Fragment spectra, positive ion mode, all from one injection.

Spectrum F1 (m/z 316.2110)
216.122|999 [C10H18NO4+]
316.211|925 [C16H30NO5+ precursor]
176.091|270 [C7H14NO4+]
159.065|236 [C7H11O4+]
85.065|73 [C5H9O+]
102.091|73 [C5H12NO+]
217.126|63
123.117|54 [C9H15+]
115.039|52 [C5H7O3+]
84.081|42 [C5H10N+]
99.044|32
144.065|30
57.070|25
260.149|20
Interpretation: [M+H]+ of C16H29NO5; best candidate, uncertain: COC(=O)CCC(=O)OCCN1C(C)(C)CC(O)CC1(C)C. (p = 0.66). Retention 1.4 min.
Structure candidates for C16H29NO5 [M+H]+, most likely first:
COC(=O)CCC(=O)OCCN1C(C)(C)CC(O)CC1(C)C, p=0.66
C=C(CC(=O)OC)OOCCN1C(C)(C)CC(O)CC1(C)C, p=0.06
COC(=O)CCC(=O)OCCN1C(C)(C)CCC(O)C1(C)C, p=0.03
something else, p=0.25

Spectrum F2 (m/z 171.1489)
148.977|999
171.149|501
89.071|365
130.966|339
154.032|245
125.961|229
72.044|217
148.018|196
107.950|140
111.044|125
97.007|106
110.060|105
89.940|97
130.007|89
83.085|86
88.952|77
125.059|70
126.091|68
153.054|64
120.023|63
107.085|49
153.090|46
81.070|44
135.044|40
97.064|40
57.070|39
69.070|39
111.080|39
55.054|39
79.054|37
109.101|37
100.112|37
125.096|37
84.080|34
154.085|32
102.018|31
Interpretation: Tentative composition C9H19N2O+. Some main peaks are unassigned, so the spectrum may be mixed. Retention 1.4 min.

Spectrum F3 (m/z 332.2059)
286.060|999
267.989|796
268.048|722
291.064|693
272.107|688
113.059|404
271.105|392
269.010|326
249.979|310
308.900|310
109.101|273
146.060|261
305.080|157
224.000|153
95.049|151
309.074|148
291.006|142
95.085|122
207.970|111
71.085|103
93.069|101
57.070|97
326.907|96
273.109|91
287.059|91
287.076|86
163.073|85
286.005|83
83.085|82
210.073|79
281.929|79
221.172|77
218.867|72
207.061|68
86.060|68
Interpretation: Tentative composition C16H30NO6+. A better scan would help confirm this. Some main peaks are unassigned, so the spectrum may be mixed. Retention 1.4 min.

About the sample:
Species: Alternaria
MS platform: Q Exactive
Preparation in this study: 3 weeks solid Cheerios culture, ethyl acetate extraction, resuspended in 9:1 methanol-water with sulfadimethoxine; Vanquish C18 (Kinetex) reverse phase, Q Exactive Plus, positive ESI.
Time: 3 weeks
Method: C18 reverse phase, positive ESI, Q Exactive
Extract: ethyl acetate
Material: fungal culture extract
Project: Chemical and Genetic Fungal Diversity
Tags: LCMS, ALTERNARIA
MassIVE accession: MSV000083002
